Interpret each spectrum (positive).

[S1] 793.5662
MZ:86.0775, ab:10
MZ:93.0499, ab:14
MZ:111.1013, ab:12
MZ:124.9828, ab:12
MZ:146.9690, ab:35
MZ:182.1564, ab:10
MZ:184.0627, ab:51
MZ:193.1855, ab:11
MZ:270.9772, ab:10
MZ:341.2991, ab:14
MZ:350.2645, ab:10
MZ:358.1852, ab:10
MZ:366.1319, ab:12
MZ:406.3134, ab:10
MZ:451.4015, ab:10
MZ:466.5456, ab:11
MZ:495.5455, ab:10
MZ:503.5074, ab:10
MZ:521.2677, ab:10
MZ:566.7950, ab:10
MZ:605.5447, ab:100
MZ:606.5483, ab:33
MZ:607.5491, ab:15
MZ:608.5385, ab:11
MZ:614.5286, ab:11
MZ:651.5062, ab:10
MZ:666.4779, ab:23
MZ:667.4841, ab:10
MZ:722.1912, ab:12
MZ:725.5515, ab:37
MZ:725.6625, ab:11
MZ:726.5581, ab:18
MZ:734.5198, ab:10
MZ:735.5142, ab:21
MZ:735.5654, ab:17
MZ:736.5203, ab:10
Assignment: Tentative composition C44H83NaO8P+. This ion alone may not settle the call. Observed at 8.2 min.

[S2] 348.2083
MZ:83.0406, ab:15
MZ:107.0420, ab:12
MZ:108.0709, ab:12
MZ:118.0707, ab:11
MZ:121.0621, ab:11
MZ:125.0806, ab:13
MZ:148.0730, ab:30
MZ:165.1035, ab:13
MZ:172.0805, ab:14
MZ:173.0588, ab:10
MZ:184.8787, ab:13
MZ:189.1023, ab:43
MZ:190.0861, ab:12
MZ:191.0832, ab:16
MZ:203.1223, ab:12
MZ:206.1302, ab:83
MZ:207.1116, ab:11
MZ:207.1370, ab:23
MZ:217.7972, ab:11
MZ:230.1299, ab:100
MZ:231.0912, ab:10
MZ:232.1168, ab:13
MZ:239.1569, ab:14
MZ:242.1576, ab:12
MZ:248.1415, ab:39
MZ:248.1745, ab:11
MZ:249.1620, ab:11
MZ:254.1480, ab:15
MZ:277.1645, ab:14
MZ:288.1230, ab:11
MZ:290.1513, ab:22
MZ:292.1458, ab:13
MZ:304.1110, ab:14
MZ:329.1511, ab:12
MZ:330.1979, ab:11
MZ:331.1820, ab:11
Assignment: Neutral losses: NH3 to 331.1820, H2O to 330.1979, C4H8 to 292.1458. No confident formula. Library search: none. Observed at 13.2 min.

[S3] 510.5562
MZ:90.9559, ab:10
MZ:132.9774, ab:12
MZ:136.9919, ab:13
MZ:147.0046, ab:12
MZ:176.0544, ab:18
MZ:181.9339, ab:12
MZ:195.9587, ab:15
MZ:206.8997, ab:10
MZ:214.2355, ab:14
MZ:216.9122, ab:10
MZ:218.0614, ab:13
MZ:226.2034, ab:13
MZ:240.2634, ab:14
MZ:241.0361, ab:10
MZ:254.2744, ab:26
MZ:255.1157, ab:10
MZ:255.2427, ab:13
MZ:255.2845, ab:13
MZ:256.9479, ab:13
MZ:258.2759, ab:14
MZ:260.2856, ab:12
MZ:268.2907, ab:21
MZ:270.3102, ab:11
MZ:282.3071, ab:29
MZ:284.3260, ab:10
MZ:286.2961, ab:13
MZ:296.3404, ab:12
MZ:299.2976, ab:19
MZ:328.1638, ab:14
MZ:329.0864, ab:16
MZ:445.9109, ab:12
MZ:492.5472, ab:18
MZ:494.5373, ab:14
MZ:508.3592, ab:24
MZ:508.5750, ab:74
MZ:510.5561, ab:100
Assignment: Neutral losses: H2O to 492.5472. No confident formula. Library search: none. Observed at 12.8 min.

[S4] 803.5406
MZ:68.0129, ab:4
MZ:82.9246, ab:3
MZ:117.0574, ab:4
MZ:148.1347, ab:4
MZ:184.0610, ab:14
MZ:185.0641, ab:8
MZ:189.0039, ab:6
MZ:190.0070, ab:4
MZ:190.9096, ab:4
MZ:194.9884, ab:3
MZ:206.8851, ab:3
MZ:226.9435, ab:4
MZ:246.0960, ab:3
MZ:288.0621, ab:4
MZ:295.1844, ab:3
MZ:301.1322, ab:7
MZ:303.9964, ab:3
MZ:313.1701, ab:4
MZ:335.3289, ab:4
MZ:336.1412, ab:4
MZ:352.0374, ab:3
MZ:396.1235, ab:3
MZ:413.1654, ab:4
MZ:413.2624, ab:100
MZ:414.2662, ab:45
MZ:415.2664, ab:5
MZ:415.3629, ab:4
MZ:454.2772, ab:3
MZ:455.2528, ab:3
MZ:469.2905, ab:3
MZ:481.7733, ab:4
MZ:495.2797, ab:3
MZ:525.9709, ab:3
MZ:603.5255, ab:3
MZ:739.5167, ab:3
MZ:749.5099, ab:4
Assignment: Tentative composition C48H76NaO8+. A better scan would help confirm this. Observed at 9.7 min.

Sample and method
Organism: Homo sapiens
Acquired on: maXis
Method: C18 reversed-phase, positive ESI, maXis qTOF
Material: sputum
Dataset: Cross Sectional CF Sputum Samples
Repository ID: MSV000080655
